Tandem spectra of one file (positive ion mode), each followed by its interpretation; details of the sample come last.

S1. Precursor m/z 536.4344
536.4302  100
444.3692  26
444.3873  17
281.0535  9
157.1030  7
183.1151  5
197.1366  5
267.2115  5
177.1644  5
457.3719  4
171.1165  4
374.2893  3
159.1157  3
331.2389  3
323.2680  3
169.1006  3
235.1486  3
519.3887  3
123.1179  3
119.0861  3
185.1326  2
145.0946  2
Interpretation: Low-mass fragments fit 171.1165 C13H15+, 169.1006 C13H13+, 119.0861 C9H11+. Formula: undetermined. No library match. RT 9.9 min.

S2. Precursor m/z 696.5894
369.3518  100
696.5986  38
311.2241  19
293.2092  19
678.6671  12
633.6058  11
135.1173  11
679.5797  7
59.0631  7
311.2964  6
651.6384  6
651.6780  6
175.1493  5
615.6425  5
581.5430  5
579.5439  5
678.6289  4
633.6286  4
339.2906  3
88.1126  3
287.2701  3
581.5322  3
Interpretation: Ion formula probably C45H78NO4+. This spectrum alone may not be enough to confirm it. (p = 0.57). RT 9.0 min.
Annotated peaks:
  m/z 696.5986 C45H78NO4+ precursor
  m/z 369.3518 C27H45+
  m/z 311.2241 C21H29NO+•
  m/z 293.2092 C18H29O3+
  m/z 135.1173 C10H15+

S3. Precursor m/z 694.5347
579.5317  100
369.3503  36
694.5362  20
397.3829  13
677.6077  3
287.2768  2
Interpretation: Ion formula probably C37H77NO8P+. Another ion of the same compound would help confirm this. RT 11.2 min.

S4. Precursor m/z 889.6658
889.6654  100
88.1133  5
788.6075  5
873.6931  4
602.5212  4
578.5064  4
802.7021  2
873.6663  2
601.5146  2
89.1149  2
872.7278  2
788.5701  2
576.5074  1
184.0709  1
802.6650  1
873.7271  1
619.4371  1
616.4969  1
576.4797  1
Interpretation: Composition C55H94KO6+; not identified further. Another ion of the same compound would help confirm this. RT 9.8 min.

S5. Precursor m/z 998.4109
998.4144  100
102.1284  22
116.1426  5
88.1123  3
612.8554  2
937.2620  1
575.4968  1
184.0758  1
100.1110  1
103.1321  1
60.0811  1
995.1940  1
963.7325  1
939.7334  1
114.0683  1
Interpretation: Low-mass fragments fit 116.1426 C7H18N+, 102.1284 C6H16N+, 88.1123 C5H14N+. Formula: undetermined. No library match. RT 10.5 min.

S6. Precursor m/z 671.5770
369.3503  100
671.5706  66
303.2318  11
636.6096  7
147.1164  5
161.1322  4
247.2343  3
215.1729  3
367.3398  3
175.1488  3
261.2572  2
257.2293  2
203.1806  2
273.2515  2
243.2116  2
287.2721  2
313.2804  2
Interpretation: Probably CE 20:5, C47H74O2, as [M+H]+. (p = 0.70). RT 9.2 min.
Annotated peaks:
  m/z 671.5706 C47H75O2+ precursor
  m/z 369.3503 C27H45+
  m/z 303.2318 C20H31O2+
  m/z 161.1322 C12H17+
  m/z 147.1164 C11H15+

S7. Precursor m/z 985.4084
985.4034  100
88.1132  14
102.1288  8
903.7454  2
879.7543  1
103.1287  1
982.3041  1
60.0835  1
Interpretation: Low-mass fragments fit 102.1288 C6H16N+, 88.1132 C5H14N+. Formula: undetermined. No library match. RT 10.5 min.

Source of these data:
Species: Homo sapiens
Study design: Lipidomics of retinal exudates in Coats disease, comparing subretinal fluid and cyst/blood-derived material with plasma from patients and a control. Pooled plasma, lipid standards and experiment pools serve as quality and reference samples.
Material: plasma
Clinical group: control
Data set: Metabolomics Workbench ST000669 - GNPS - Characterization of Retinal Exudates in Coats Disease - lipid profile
Tags: Metabolomics Workbench, ST000669, MS analysis
